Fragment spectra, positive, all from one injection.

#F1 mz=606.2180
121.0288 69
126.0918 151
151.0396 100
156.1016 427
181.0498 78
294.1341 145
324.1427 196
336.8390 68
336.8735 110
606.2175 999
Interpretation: Best ion formula, uncertain: C29H36NO13+. Observed at 3.7 min.
Peak formulas, by exact mass: 606.2175: C29H36NO13+ precursor | 324.1427: C16H22NO6+ | 294.1341: C15H20NO5+ | 181.0498: C9H9O4+ | 156.1016: C8H14NO2+ | 151.0396: C8H7O3+ | 126.0918: C7H12NO+ | 121.0288: C7H5O2+

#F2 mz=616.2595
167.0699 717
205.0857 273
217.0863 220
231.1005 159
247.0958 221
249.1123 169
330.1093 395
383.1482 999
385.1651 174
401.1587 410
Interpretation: Likely formula C28H38O14 ([M+NH4]+, ion C28H42NO14+). Class: Lignan glycosides. Observed at 3.7 min.
Peak formulas, by exact mass: 330.1093: C18H18O6+• | 249.1123: C14H17O4+ | 247.0958: C14H15O4+ | 231.1005: C14H15O3+ | 217.0863: C13H13O3+ | 205.0857: C12H13O3+ | 167.0699: C9H11O3+

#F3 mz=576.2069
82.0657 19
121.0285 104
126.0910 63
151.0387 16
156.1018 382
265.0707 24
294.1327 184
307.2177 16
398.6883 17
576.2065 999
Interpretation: Best ion formula, uncertain: C28H34NO12+. Observed at 3.7 min.
Peak formulas, by exact mass: 576.2065: C28H34NO12+ precursor | 294.1327: C15H20NO5+ | 265.0707: C13H13O6+ | 156.1018: C8H14NO2+ | 151.0387: C8H7O3+ | 126.0910: C7H12NO+ | 121.0285: C7H5O2+ | 82.0657: C5H8N+

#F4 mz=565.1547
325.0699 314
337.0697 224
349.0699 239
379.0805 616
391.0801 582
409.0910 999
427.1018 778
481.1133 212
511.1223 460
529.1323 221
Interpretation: Ion formula C26H29O14+; adduct and structure open. Class: Flavonoids. Observed at 3.7 min.
Peak formulas, by exact mass: 529.1323: C26H25O12+ (loss of 2 H2O) | 511.1223: C26H23O11+ (loss of 3 H2O) | 481.1133: C25H21O10+ (loss of CH8O4) | 427.1018: C22H19O9+ (loss of C4H10O5) | 337.0697: C19H13O6+ | 325.0699: C18H13O6+

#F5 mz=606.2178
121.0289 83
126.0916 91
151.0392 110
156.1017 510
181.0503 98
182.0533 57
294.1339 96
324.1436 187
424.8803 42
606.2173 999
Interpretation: Best ion formula, uncertain: C29H36NO13+. Observed at 3.7 min.
Peak formulas, by exact mass: 606.2173: C29H36NO13+ precursor | 324.1436: C16H22NO6+ | 294.1339: C15H20NO5+ | 181.0503: C9H9O4+ | 156.1017: C8H14NO2+ | 151.0392: C8H7O3+ | 126.0916: C7H12NO+ | 121.0289: C7H5O2+

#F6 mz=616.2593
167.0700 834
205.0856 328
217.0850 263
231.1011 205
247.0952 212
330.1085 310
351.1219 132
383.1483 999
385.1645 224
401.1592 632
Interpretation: Likely formula C28H38O14 ([M+NH4]+, ion C28H42NO14+). Observed at 3.7 min.

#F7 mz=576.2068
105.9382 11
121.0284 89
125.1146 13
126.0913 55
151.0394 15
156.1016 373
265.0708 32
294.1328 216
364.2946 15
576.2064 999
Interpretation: Best ion formula, uncertain: C28H34NO12+. Observed at 3.7 min.
Peak formulas, by exact mass: 576.2064: C28H34NO12+ precursor | 294.1328: C15H20NO5+ | 265.0708: C13H13O6+ | 156.1016: C8H14NO2+ | 151.0394: C8H7O3+ | 126.0913: C7H12NO+ | 121.0284: C7H5O2+

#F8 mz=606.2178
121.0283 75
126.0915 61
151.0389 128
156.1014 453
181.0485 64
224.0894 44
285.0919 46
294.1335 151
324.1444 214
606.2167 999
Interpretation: Best ion formula, uncertain: C29H36NO13+. Observed at 3.7 min.
Peak formulas, by exact mass: 606.2167: C29H36NO13+ precursor | 324.1444: C16H22NO6+ | 294.1335: C15H20NO5+ | 181.0485: C9H9O4+ | 156.1014: C8H14NO2+ | 151.0389: C8H7O3+ | 126.0915: C7H12NO+ | 121.0283: C7H5O2+

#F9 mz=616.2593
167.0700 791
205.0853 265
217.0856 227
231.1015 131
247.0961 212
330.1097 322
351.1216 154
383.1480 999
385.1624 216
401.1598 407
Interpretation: Likely formula C28H38O14 ([M+NH4]+, ion C28H42NO14+). Class: Lignan glycosides. Observed at 3.7 min.
Peak formulas, by exact mass: 330.1097: C18H18O6+• | 247.0961: C14H15O4+ | 231.1015: C14H15O3+ | 217.0856: C13H13O3+ | 205.0853: C12H13O3+ | 167.0700: C9H11O3+

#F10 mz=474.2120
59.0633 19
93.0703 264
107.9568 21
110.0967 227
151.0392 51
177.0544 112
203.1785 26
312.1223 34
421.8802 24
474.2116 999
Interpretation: Best ion formula, uncertain: C25H32NO8+. This ion alone may not settle the call. Observed at 3.7 min.
Peak formulas, by exact mass: 474.2116: C25H32NO8+ precursor | 312.1223: C18H18NO4+ (loss of C7H14O4) | 203.1785: C15H23+ | 177.0544: C10H9O3+ | 151.0392: C8H7O3+ | 110.0967: C7H12N+ | 93.0703: C7H9+

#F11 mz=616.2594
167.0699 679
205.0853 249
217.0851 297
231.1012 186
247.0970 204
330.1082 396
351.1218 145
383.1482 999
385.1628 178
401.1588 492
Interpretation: Likely formula C28H38O14 ([M+NH4]+, ion C28H42NO14+). Observed at 3.8 min.

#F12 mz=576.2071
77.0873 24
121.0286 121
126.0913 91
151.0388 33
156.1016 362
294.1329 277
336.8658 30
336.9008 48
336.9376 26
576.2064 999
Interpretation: Best ion formula, uncertain: C28H34NO12+. Observed at 3.8 min.
Peak formulas, by exact mass: 576.2064: C28H34NO12+ precursor | 294.1329: C15H20NO5+ | 156.1016: C8H14NO2+ | 151.0388: C8H7O3+ | 126.0913: C7H12NO+ | 121.0286: C7H5O2+

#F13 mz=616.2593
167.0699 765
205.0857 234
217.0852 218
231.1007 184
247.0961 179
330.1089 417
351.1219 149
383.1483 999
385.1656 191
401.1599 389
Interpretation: Likely formula C28H38O14 ([M+NH4]+, ion C28H42NO14+). Observed at 3.8 min.
Peak formulas, by exact mass: 330.1089: C18H18O6+• | 247.0961: C14H15O4+ | 231.1007: C14H15O3+ | 217.0852: C13H13O3+ | 205.0857: C12H13O3+ | 167.0699: C9H11O3+

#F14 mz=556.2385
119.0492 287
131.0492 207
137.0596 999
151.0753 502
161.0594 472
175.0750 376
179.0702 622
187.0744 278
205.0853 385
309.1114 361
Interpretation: Tentatively COc1cc(C(OC2OC(CO)C(O)C(O)C2O)C(CO)Oc2ccc(C=CCO)cc2OC)ccc1O or a related isomer (C26H34O12, [M+NH4]+). Observed at 3.8 min.
Structure candidates for C26H34O12 [M+NH4]+, most likely first: 0.30 Citrusin A, COc1cc(C=CCO)ccc1OC(CO)C(O)c1ccc(OC2OC(CO)C(O)C(O)C2O)c(OC)c1 | 0.13 COc1ccc(C(OC2OC(CO)C(O)C(O)C2O)C(CO)Oc2ccc(C=CCO)cc2OC)cc1O | 0.11 COc1cc(C(OC2OC(CO)C(O)C(O)C2O)C(CO)Oc2ccc(C=CCO)cc2OC)ccc1O | 0.07 COc1cc(C(O)C(CO)Oc2ccc(C=CCOC3OC(CO)C(O)C(O)C3O)cc2OC)ccc1O | 0.07 COc1cc(C(O)C(COC2OC(CO)C(O)C(O)C2O)Oc2ccc(C=CCO)cc2OC)ccc1O | 0.32 other
Peak formulas, by exact mass: 205.0853: C12H13O3+ | 187.0744: C12H11O2+ | 179.0702: C10H11O3+ | 175.0750: C11H11O2+ | 161.0594: C10H9O2+ | 151.0753: C9H11O2+ | 137.0596: C8H9O2+ | 131.0492: C9H7O+ | 119.0492: C8H7O+

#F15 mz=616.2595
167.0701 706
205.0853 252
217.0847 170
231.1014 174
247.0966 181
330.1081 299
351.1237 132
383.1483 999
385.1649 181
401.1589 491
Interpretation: Likely formula C28H38O14 ([M+NH4]+, ion C28H42NO14+). Some main peaks are unassigned, so the spectrum may be mixed. Observed at 3.8 min.

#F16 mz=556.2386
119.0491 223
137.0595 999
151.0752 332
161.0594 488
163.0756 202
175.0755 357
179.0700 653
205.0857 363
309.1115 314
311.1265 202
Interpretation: Tentatively COc1cc(C(OC2OC(CO)C(O)C(O)C2O)C(CO)Oc2ccc(C=CCO)cc2OC)ccc1O or a related isomer (C26H34O12, [M+NH4]+). Observed at 3.8 min.
Structure candidates for C26H34O12 [M+NH4]+, most likely first: 0.30 Citrusin A, COc1cc(C=CCO)ccc1OC(CO)C(O)c1ccc(OC2OC(CO)C(O)C(O)C2O)c(OC)c1 | 0.13 COc1ccc(C(OC2OC(CO)C(O)C(O)C2O)C(CO)Oc2ccc(C=CCO)cc2OC)cc1O | 0.11 COc1cc(C(OC2OC(CO)C(O)C(O)C2O)C(CO)Oc2ccc(C=CCO)cc2OC)ccc1O | 0.07 COc1cc(C(O)C(CO)Oc2ccc(C=CCOC3OC(CO)C(O)C(O)C3O)cc2OC)ccc1O | 0.07 COc1cc(C(O)C(COC2OC(CO)C(O)C(O)C2O)Oc2ccc(C=CCO)cc2OC)ccc1O | 0.32 other
Peak formulas, by exact mass: 205.0857: C12H13O3+ | 179.0700: C10H11O3+ | 175.0755: C11H11O2+ | 163.0756: C10H11O2+ | 161.0594: C10H9O2+ | 151.0752: C9H11O2+ | 137.0595: C8H9O2+ | 119.0491: C8H7O+

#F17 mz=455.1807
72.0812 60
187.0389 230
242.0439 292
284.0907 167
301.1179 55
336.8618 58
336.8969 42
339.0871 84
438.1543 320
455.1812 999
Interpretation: Likely formula C24H26N2O7 ([M+H]+, ion C24H27N2O7+). Observed at 3.8 min.
Structure candidates for C24H26N2O7 [M+H]+, most likely first: 0.20 COc1cc(C2c3c(c4ccccc4oc3=O)OC2C(=O)NCCCCN)cc(OC)c1O (in silico) | 0.80 other
Peak formulas, by exact mass: 455.1812: C24H27N2O7+ precursor | 438.1543: C24H24NO7+ (loss of NH3) | 339.0871: C19H15O6+ (loss of C5H12N2O) | 301.1179: C16H17N2O4+ (loss of C8H10O3) | 284.0907: C16H14NO4+ (loss of C8H13NO3) | 242.0439: C13H8NO4+ | 187.0389: C11H7O3+ | 72.0812: C4H10N+

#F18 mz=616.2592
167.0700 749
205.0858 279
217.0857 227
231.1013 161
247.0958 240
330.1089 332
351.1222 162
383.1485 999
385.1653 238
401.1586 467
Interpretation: Likely formula C28H38O14 ([M+NH4]+, ion C28H42NO14+). Class: Lignan glycosides. Observed at 3.8 min.
Peak formulas, by exact mass: 330.1089: C18H18O6+• | 247.0958: C14H15O4+ | 231.1013: C14H15O3+ | 217.0857: C13H13O3+ | 205.0858: C12H13O3+ | 167.0700: C9H11O3+

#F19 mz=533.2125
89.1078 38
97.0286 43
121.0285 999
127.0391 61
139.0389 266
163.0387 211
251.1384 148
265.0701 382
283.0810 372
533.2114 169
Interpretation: Ranked ion formulas (unconfirmed): C26H33N2O10+, score 0.75. Under C26H33N2O10+: assigned ions: 283.0810 C13H15O7+, 265.0701 C13H13O6+, 251.1384 C13H19N2O3+, 163.0387 C9H7O3+, 139.0389 C7H7O3+, 127.0391 C6H7O3+, 121.0285 C7H5O2+, 97.0286 C5H5O2+. Observed at 3.8 min.

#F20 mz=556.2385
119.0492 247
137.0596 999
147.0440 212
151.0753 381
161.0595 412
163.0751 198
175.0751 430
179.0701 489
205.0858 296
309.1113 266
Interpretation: Tentatively COc1cc(C(OC2OC(CO)C(O)C(O)C2O)C(CO)Oc2ccc(C=CCO)cc2OC)ccc1O or a related isomer (C26H34O12, [M+NH4]+). Observed at 3.8 min.
Structure candidates for C26H34O12 [M+NH4]+, most likely first: 0.30 Citrusin A, COc1cc(C=CCO)ccc1OC(CO)C(O)c1ccc(OC2OC(CO)C(O)C(O)C2O)c(OC)c1 | 0.13 COc1ccc(C(OC2OC(CO)C(O)C(O)C2O)C(CO)Oc2ccc(C=CCO)cc2OC)cc1O | 0.11 COc1cc(C(OC2OC(CO)C(O)C(O)C2O)C(CO)Oc2ccc(C=CCO)cc2OC)ccc1O | 0.07 COc1cc(C(O)C(CO)Oc2ccc(C=CCOC3OC(CO)C(O)C(O)C3O)cc2OC)ccc1O | 0.07 COc1cc(C(O)C(COC2OC(CO)C(O)C(O)C2O)Oc2ccc(C=CCO)cc2OC)ccc1O | 0.32 other
Peak formulas, by exact mass: 205.0858: C12H13O3+ | 179.0701: C10H11O3+ | 175.0751: C11H11O2+ | 163.0751: C10H11O2+ | 161.0595: C10H9O2+ | 151.0753: C9H11O2+ | 147.0440: C9H7O2+ | 137.0596: C8H9O2+ | 119.0492: C8H7O+

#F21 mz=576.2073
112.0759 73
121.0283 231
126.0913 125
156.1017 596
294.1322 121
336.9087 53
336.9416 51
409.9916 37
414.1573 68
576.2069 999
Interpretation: Best ion formula, uncertain: C28H34NO12+. Observed at 3.8 min.
Peak formulas, by exact mass: 576.2069: C28H34NO12+ precursor | 156.1017: C8H14NO2+ | 126.0913: C7H12NO+ | 121.0283: C7H5O2+ | 112.0759: C6H10NO+

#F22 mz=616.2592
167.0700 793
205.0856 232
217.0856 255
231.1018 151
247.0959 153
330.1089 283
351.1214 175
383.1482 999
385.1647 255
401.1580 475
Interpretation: Likely formula C28H38O14 ([M+NH4]+, ion C28H42NO14+). Class: Lignan glycosides. Observed at 3.8 min.
Peak formulas, by exact mass: 330.1089: C18H18O6+• | 247.0959: C14H15O4+ | 231.1018: C14H15O3+ | 217.0856: C13H13O3+ | 205.0856: C12H13O3+ | 167.0700: C9H11O3+

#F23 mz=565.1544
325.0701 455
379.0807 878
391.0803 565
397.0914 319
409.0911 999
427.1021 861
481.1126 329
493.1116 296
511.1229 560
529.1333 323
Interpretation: Ion formula C26H29O14+; adduct and structure open. Class: Flavonoids. Observed at 3.8 min.
Peak formulas, by exact mass: 529.1333: C26H25O12+ (loss of 2 H2O) | 511.1229: C26H23O11+ (loss of 3 H2O) | 493.1116: C26H21O10+ (loss of H8O4) | 481.1126: C25H21O10+ (loss of CH8O4) | 427.1021: C22H19O9+ (loss of C4H10O5) | 397.0914: C21H17O8+ (loss of C5H12O6) | 325.0701: C18H13O6+

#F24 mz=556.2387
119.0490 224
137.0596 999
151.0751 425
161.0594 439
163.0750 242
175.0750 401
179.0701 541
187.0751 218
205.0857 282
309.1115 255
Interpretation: Tentatively COc1cc(C(OC2OC(CO)C(O)C(O)C2O)C(CO)Oc2ccc(C=CCO)cc2OC)ccc1O or a related isomer (C26H34O12, [M+NH4]+). Observed at 3.8 min.
Structure candidates for C26H34O12 [M+NH4]+, most likely first: 0.30 Citrusin A, COc1cc(C=CCO)ccc1OC(CO)C(O)c1ccc(OC2OC(CO)C(O)C(O)C2O)c(OC)c1 | 0.13 COc1ccc(C(OC2OC(CO)C(O)C(O)C2O)C(CO)Oc2ccc(C=CCO)cc2OC)cc1O | 0.11 COc1cc(C(OC2OC(CO)C(O)C(O)C2O)C(CO)Oc2ccc(C=CCO)cc2OC)ccc1O | 0.07 COc1cc(C(O)C(CO)Oc2ccc(C=CCOC3OC(CO)C(O)C(O)C3O)cc2OC)ccc1O | 0.07 COc1cc(C(O)C(COC2OC(CO)C(O)C(O)C2O)Oc2ccc(C=CCO)cc2OC)ccc1O | 0.32 other
Peak formulas, by exact mass: 205.0857: C12H13O3+ | 187.0751: C12H11O2+ | 179.0701: C10H11O3+ | 175.0750: C11H11O2+ | 163.0750: C10H11O2+ | 161.0594: C10H9O2+ | 151.0751: C9H11O2+ | 137.0596: C8H9O2+ | 119.0490: C8H7O+

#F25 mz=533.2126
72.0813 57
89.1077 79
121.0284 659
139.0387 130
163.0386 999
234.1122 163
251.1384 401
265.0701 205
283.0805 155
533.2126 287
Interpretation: Best ion formula, uncertain: C26H33N2O10+. This ion alone may not settle the call. Observed at 3.9 min.
Peak formulas, by exact mass: 533.2126: C26H33N2O10+ precursor | 283.0805: C13H15O7+ | 265.0701: C13H13O6+ | 251.1384: C13H19N2O3+ | 234.1122: C13H16NO3+ | 163.0386: C9H7O3+ | 139.0387: C7H7O3+ | 121.0284: C7H5O2+ | 89.1077: C4H13N2+ | 72.0813: C4H10N+

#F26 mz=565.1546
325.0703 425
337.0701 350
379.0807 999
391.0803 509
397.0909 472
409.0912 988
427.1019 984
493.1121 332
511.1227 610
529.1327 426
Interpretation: Ion formula C26H29O14+; adduct and structure open. Observed at 3.9 min.
Peak formulas, by exact mass: 529.1327: C26H25O12+ (loss of 2 H2O) | 511.1227: C26H23O11+ (loss of 3 H2O) | 493.1121: C26H21O10+ (loss of H8O4) | 427.1019: C22H19O9+ (loss of C4H10O5) | 397.0909: C21H17O8+ (loss of C5H12O6) | 337.0701: C19H13O6+ | 325.0703: C18H13O6+

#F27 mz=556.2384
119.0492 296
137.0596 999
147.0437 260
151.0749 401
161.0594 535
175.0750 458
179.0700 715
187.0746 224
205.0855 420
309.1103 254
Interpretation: Tentatively COc1cc(C(OC2OC(CO)C(O)C(O)C2O)C(CO)Oc2ccc(C=CCO)cc2OC)ccc1O or a related isomer (C26H34O12, [M+NH4]+). Observed at 3.9 min.
Structure candidates for C26H34O12 [M+NH4]+, most likely first: 0.30 Citrusin A, COc1cc(C=CCO)ccc1OC(CO)C(O)c1ccc(OC2OC(CO)C(O)C(O)C2O)c(OC)c1 | 0.13 COc1ccc(C(OC2OC(CO)C(O)C(O)C2O)C(CO)Oc2ccc(C=CCO)cc2OC)cc1O | 0.11 COc1cc(C(OC2OC(CO)C(O)C(O)C2O)C(CO)Oc2ccc(C=CCO)cc2OC)ccc1O | 0.07 COc1cc(C(O)C(CO)Oc2ccc(C=CCOC3OC(CO)C(O)C(O)C3O)cc2OC)ccc1O | 0.07 COc1cc(C(O)C(COC2OC(CO)C(O)C(O)C2O)Oc2ccc(C=CCO)cc2OC)ccc1O | 0.32 other
Peak formulas, by exact mass: 205.0855: C12H13O3+ | 187.0746: C12H11O2+ | 179.0700: C10H11O3+ | 175.0750: C11H11O2+ | 161.0594: C10H9O2+ | 151.0749: C9H11O2+ | 147.0437: C9H7O2+ | 137.0596: C8H9O2+ | 119.0492: C8H7O+

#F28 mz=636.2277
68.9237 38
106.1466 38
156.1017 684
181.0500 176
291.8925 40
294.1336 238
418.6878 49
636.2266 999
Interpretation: Best ion formula, uncertain: C28H39NNaO14+. This ion alone may not settle the call. Observed at 3.9 min.
Peak formulas, by exact mass: 636.2266: C28H39NNaO14+ precursor | 294.1336: C15H20NO5+ | 181.0500: C9H9O4+ | 156.1017: C8H14NO2+

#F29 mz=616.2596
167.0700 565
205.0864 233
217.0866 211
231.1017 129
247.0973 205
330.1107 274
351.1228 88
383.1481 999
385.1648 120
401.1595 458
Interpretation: Likely formula C28H38O14 ([M+NH4]+, ion C28H42NO14+). Observed at 3.9 min.

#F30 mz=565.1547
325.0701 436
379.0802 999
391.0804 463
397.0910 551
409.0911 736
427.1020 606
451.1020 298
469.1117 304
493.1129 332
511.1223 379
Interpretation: Ion formula C26H29O14+; adduct and structure open. Observed at 3.9 min.
Peak formulas, by exact mass: 511.1223: C26H23O11+ (loss of 3 H2O) | 493.1129: C26H21O10+ (loss of H8O4) | 469.1117: C24H21O10+ (loss of C2H8O4) | 451.1020: C24H19O9+ (loss of C2H10O5) | 427.1020: C22H19O9+ (loss of C4H10O5) | 397.0910: C21H17O8+ (loss of C5H12O6) | 325.0701: C18H13O6+

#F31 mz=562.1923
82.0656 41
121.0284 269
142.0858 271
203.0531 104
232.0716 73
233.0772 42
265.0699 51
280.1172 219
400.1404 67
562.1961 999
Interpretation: Precursor loses C6H10O5 to 400.1404. Fragments with one fitting formula: 142.0858 C7H12NO2+, 82.0656 C5H8N+. Observed at 3.9 min.

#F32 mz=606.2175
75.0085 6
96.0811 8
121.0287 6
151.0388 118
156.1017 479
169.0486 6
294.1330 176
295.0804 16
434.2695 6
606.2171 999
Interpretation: Best ion formula, uncertain: C29H36NO13+. Observed at 3.9 min.
Peak formulas, by exact mass: 606.2171: C29H36NO13+ precursor | 294.1330: C15H20NO5+ | 156.1017: C8H14NO2+ | 151.0388: C8H7O3+

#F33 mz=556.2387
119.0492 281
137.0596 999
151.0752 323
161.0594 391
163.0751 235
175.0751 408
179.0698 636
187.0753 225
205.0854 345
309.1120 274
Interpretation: Tentatively COc1cc(C(OC2OC(CO)C(O)C(O)C2O)C(CO)Oc2ccc(C=CCO)cc2OC)ccc1O or a related isomer (C26H34O12, [M+NH4]+). Observed at 3.9 min.
Structure candidates for C26H34O12 [M+NH4]+, most likely first: 0.30 Citrusin A, COc1cc(C=CCO)ccc1OC(CO)C(O)c1ccc(OC2OC(CO)C(O)C(O)C2O)c(OC)c1 | 0.13 COc1ccc(C(OC2OC(CO)C(O)C(O)C2O)C(CO)Oc2ccc(C=CCO)cc2OC)cc1O | 0.11 COc1cc(C(OC2OC(CO)C(O)C(O)C2O)C(CO)Oc2ccc(C=CCO)cc2OC)ccc1O | 0.07 COc1cc(C(O)C(CO)Oc2ccc(C=CCOC3OC(CO)C(O)C(O)C3O)cc2OC)ccc1O | 0.07 COc1cc(C(O)C(COC2OC(CO)C(O)C(O)C2O)Oc2ccc(C=CCO)cc2OC)ccc1O | 0.32 other
Peak formulas, by exact mass: 205.0854: C12H13O3+ | 187.0753: C12H11O2+ | 179.0698: C10H11O3+ | 175.0751: C11H11O2+ | 163.0751: C10H11O2+ | 161.0594: C10H9O2+ | 151.0752: C9H11O2+ | 137.0596: C8H9O2+ | 119.0492: C8H7O+

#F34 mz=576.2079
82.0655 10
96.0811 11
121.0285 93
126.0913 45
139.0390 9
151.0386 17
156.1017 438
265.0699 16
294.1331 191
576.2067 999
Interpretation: Best ion formula, uncertain: C28H34NO12+. Observed at 3.9 min.
Peak formulas, by exact mass: 576.2067: C28H34NO12+ precursor | 294.1331: C15H20NO5+ | 156.1017: C8H14NO2+ | 126.0913: C7H12NO+ | 121.0285: C7H5O2+

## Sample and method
Organism: Capsicum annuum
MS platform: Orbitrap Fusion
Sample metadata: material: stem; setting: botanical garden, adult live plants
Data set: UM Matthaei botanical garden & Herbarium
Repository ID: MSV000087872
